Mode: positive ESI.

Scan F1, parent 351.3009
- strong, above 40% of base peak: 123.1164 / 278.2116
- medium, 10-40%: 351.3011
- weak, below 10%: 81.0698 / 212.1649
Assigned ions: 123.1164 C9H15+, 81.0698 C6H9+. C21H39N2O2+; most likely C21H38N2O2 as [M+H]+. No structure assigned. Retention time: 732 s.

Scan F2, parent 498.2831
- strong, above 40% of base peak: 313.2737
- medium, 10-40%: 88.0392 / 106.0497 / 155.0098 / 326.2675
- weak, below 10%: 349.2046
Peaks explained: 326.2675 C19H36NO3+, 155.0098 C3H8O5P+, 106.0497 C3H8NO3+, 88.0392 C3H6NO2+. Composition C22H45NO9P+; not identified further. Retention time: 763 s.

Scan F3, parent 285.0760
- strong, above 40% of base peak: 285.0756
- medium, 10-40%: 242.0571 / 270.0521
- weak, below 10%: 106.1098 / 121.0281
C16H13O5+; most likely C16H12O5 as [M+H]+. No structure assigned. Retention time: 736 s.
Chance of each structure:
Obtusifolin, COc1c(O)c(C)cc2c1C(=O)c1c(O)cccc1C2=O as [M+H]+ (30%)
2-(3-hydroxy-4-methoxyphenyl)chromenylium-5,7-diol, COc1ccc(-c2ccc3c(O)cc(O)cc3[o+]2)cc1O as [M]+ (4%)
Genkwanin, COc1cc(O)c2c(=O)cc(-c3ccc(O)cc3)oc2c1 as [M+H]+ (4%)
Glycitein, COc1cc2c(=O)c(-c3ccc(O)cc3)coc2cc1O as [M+H]+ (3%)
none of these (59%)

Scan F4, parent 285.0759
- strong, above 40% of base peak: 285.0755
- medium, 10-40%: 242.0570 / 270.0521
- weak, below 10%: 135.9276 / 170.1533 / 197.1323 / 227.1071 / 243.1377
[M+H]+ of C16H12O5; a weak lead is Acacetin, COc1ccc(-c2cc(=O)c3c(O)cc(O)cc3o2)cc1 or something close to it. Retention time: 766 s.
Chance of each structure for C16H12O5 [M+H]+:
Acacetin, COc1ccc(-c2cc(=O)c3c(O)cc(O)cc3o2)cc1 (20%)
Genkwanin, COc1cc(O)c2c(=O)cc(-c3ccc(O)cc3)oc2c1 (8%)
none of these (72%)

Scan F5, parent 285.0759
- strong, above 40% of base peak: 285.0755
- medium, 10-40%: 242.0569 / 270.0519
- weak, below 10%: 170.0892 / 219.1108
C16H13O5+; most likely C16H12O5 as [M+H]+. No structure assigned. Retention time: 777 s.
Chance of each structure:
Genkwanin, COc1cc(O)c2c(=O)cc(-c3ccc(O)cc3)oc2c1 as [M+H]+ (30%)
2-(3-hydroxy-4-methoxyphenyl)chromenylium-5,7-diol, COc1ccc(-c2ccc3c(O)cc(O)cc3[o+]2)cc1O as [M]+ (8%)
Obtusifolin, COc1c(O)c(C)cc2c1C(=O)c1c(O)cccc1C2=O as [M+H]+ (6%)
none of these (56%)

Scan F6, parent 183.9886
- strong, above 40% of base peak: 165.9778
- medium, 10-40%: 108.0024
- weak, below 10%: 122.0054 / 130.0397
Mass differences fit H2O to 165.9778. Fragments: 165.9778 C7H4NS2+, 122.0054 C6H4NS+. [M+H]+ of C7H5NOS2; best candidate, uncertain: 2-hydroxysulfanyl-1,3-benzothiazole, OSc1nc2ccccc2s1. Retention time: 729 s.
Chance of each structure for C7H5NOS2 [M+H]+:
2-hydroxysulfanyl-1,3-benzothiazole, OSc1nc2ccccc2s1 (58%)
none of these (42%)

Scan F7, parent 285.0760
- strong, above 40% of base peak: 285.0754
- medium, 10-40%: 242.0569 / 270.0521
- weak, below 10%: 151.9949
Composition C16H13O5+; not identified further. Retention time: 729 s.
Chance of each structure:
2-(3-hydroxy-4-methoxyphenyl)chromenylium-5,7-diol, COc1ccc(-c2ccc3c(O)cc(O)cc3[o+]2)cc1O as [M]+ (25%)
Obtusifolin, COc1c(O)c(C)cc2c1C(=O)c1c(O)cccc1C2=O as [M+H]+ (5%)
none of these (70%)

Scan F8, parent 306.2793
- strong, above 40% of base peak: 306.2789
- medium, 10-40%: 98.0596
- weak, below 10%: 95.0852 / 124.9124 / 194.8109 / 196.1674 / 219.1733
Main product ions: 219.1733 C15H23O+, 98.0596 C5H8NO+, 95.0852 C7H11+. C20H36NO+; most likely C20H35NO as [M+H]+. No structure assigned. Retention time: 743 s.

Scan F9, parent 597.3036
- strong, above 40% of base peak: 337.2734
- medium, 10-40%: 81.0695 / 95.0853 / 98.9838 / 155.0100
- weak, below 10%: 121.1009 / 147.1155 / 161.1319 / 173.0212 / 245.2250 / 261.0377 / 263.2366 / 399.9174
Fragments: 337.2734 C21H37O3+, 263.2366 C18H31O+, 155.0100 C3H8O5P+, 98.9838 H4O4P+, 95.0853 C7H11+, 81.0695 C6H9+. A weak lead: LPI 18:2, C27H49O12P, [M+H]+. Retention time: 761 s.

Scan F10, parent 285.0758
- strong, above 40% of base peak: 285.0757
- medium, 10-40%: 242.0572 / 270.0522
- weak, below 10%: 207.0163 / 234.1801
[M+H]+ of C16H12O5; a weak lead is Genkwanin, COc1cc(O)c2c(=O)cc(-c3ccc(O)cc3)oc2c1 or something close to it. Retention time: 763 s.
Chance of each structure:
Genkwanin, COc1cc(O)c2c(=O)cc(-c3ccc(O)cc3)oc2c1 as [M+H]+ (36%)
Acacetin, COc1ccc(-c2cc(=O)c3c(O)cc(O)cc3o2)cc1 as [M+H]+ (10%)
2-(3-hydroxy-4-methoxyphenyl)chromenylium-5,7-diol, COc1ccc(-c2ccc3c(O)cc(O)cc3[o+]2)cc1O as [M]+ (9%)
Obtusifolin, COc1c(O)c(C)cc2c1C(=O)c1c(O)cccc1C2=O as [M+H]+ (7%)
none of these (38%)

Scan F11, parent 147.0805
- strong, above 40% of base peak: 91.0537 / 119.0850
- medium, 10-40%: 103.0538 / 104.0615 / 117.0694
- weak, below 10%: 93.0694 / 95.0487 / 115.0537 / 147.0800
Mass differences fit CO to 119.0850, CH2O to 117.0694. Assigned ions: 119.0850 C9H11+, 91.0537 C7H7+. [M+H-H2O]+ of C10H12O2; best candidate, uncertain: 2,4,6-trimethylbenzoic acid, Cc1cc(C)c(C(=O)O)c(C)c1. Retention time: 759 s.
Chance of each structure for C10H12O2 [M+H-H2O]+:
2,4,6-trimethylbenzoic acid, Cc1cc(C)c(C(=O)O)c(C)c1 (53%)
none of these (47%)

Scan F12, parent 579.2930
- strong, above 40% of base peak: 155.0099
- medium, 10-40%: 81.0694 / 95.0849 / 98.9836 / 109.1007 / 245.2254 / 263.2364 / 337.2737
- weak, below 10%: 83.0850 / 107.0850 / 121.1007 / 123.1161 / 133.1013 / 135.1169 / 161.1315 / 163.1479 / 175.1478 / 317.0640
Fragments: 263.2364 C18H31O+, 155.0099 C3H8O5P+, 98.9836 H4O4P+. Best ion formula, uncertain: C27H48O11P+. Retention time: 766 s.

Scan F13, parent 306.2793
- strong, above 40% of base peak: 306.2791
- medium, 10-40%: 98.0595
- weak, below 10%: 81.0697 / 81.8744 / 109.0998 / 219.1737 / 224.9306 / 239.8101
Main product ions: 219.1737 C15H23O+, 109.0998 C8H13+, 98.0595 C5H8NO+, 81.0697 C6H9+. A weak lead: FA 16:2 amide of pyrrolidine, C20H35NO, [M+H]+. Retention time: 761 s.

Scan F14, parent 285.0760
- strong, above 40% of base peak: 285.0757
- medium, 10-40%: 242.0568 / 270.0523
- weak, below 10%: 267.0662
Composition C16H13O5+; not identified further. Retention time: 746 s.

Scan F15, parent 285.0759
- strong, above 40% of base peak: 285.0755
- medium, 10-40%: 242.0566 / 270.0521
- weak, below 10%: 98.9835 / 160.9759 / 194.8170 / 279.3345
C16H13O5+; most likely C16H12O5 as [M+H]+. No structure assigned. Retention time: 749 s.
Chance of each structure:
2-(3-hydroxy-4-methoxyphenyl)chromenylium-5,7-diol, COc1ccc(-c2ccc3c(O)cc(O)cc3[o+]2)cc1O as [M]+ (16%)
Obtusifolin, COc1c(O)c(C)cc2c1C(=O)c1c(O)cccc1C2=O as [M+H]+ (7%)
none of these (77%)

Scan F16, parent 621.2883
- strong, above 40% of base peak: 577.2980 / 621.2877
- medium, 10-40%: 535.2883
C30H46NaO12+; most likely C30H46O12 as [M+Na]+. No structure assigned. Retention time: 746 s.

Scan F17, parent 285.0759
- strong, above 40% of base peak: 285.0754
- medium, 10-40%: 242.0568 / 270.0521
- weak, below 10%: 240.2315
C16H13O5+; most likely C16H12O5 as [M+H]+. No structure assigned. Retention time: 739 s.
Chance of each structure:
2-(3-hydroxy-4-methoxyphenyl)chromenylium-5,7-diol, COc1ccc(-c2ccc3c(O)cc(O)cc3[o+]2)cc1O as [M]+ (9%)
biochanin A, COc1ccc(-c2coc3cc(O)cc(O)c3c2=O)cc1 as [M+H]+ (6%)
Genkwanin, COc1cc(O)c2c(=O)cc(-c3ccc(O)cc3)oc2c1 as [M+H]+ (5%)
Acacetin, COc1ccc(-c2cc(=O)c3c(O)cc(O)cc3o2)cc1 as [M+H]+ (4%)
none of these (76%)

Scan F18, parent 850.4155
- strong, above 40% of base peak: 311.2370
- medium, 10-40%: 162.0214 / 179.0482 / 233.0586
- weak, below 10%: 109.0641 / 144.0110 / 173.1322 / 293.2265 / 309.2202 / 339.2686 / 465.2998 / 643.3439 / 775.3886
Small ions: 173.1322 C13H17+, 109.0641 C7H9O+. Retention time: 734 s.

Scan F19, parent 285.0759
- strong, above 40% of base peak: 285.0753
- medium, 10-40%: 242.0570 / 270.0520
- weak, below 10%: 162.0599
[M+H]+ of C16H12O5; a weak lead is Acacetin, COc1ccc(-c2cc(=O)c3c(O)cc(O)cc3o2)cc1 or something close to it. Retention time: 780 s.
Chance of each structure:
Acacetin, COc1ccc(-c2cc(=O)c3c(O)cc(O)cc3o2)cc1 as [M+H]+ (35%)
2-(3-hydroxy-4-methoxyphenyl)chromenylium-5,7-diol, COc1ccc(-c2ccc3c(O)cc(O)cc3[o+]2)cc1O as [M]+ (8%)
none of these (57%)

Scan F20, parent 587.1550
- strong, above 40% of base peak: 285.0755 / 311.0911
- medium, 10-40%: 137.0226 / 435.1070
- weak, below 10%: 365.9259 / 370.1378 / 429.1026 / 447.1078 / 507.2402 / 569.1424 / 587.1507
Main product ions: 311.0911 C18H15O5+, 285.0755 C16H13O5+, 137.0226 C7H5O3+. Best ion formula, uncertain: C32H27O11+. Retention time: 727 s.

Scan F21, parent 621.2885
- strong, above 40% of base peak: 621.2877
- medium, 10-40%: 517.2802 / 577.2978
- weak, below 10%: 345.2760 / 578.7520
Main product ions: 577.2978 C29H46NaO10+, 345.2760 C21H38NaO2+. Best ion formula, uncertain: C30H46NaO12+. Retention time: 760 s.

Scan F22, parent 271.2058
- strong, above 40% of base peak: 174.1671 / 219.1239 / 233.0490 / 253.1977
Composition C19H27O+; not identified further. May be an in-source fragment. Retention time: 737 s.

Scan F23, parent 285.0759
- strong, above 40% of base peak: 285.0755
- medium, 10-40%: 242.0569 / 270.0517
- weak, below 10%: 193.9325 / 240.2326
[M+H]+ of C16H12O5; a weak lead is Genkwanin, COc1cc(O)c2c(=O)cc(-c3ccc(O)cc3)oc2c1 or something close to it. Retention time: 742 s.
Chance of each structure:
Genkwanin, COc1cc(O)c2c(=O)cc(-c3ccc(O)cc3)oc2c1 as [M+H]+ (36%)
2-(3-hydroxy-4-methoxyphenyl)chromenylium-5,7-diol, COc1ccc(-c2ccc3c(O)cc(O)cc3[o+]2)cc1O as [M]+ (9%)
Obtusifolin, COc1c(O)c(C)cc2c1C(=O)c1c(O)cccc1C2=O as [M+H]+ (6%)
Acacetin, COc1ccc(-c2cc(=O)c3c(O)cc(O)cc3o2)cc1 as [M+H]+ (6%)
none of these (43%)

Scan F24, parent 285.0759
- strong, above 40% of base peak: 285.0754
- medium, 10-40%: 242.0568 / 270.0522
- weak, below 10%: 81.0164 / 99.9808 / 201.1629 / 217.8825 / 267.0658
[M+H]+ of C16H12O5; a weak lead is Acacetin, COc1ccc(-c2cc(=O)c3c(O)cc(O)cc3o2)cc1 or something close to it. Retention time: 770 s.
Chance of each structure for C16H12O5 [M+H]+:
Acacetin, COc1ccc(-c2cc(=O)c3c(O)cc(O)cc3o2)cc1 (21%)
Genkwanin, COc1cc(O)c2c(=O)cc(-c3ccc(O)cc3)oc2c1 (8%)
none of these (71%)

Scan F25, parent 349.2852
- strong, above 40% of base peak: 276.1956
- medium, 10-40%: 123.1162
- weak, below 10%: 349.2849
Assigned ions: 276.1956 C17H26NO2+, 123.1162 C9H15+. C21H37N2O2+; most likely C21H36N2O2 as [M+H]+. No structure assigned. Retention time: 758 s.
Chance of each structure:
C=C1CCCC2(C)CC3OC(=O)C(CNCCN(CC)CC)C3CC12 as [M+H]+ (8%)
ethyl-dimethyl-[2-[4-(octylamino)benzoyl]oxyethyl]azanium, CCCCCCCCNc1ccc(C(=O)OCC[N+](C)(C)CC)cc1 as [M]+ (3%)
CCN(CC)CCNCC1C(=O)OC2CC3(C)CCCC(C)C3=CC21 as [M+H]+ (3%)
none of these (86%)

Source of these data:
Organism: Sorghum bicolor
MS platform: Orbitrap Fusion
Study design: Sorghum root metabolomics in response to colonization by arbuscular mycorrhizal fungi. Two sorghum accessions were inoculated with different mycorrhizal species or a mixture, and compared with non-inoculated roots.
Method: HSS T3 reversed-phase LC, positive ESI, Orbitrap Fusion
Strain: accession PI29
Material: root
Project: Sorghum Root Metabolomics
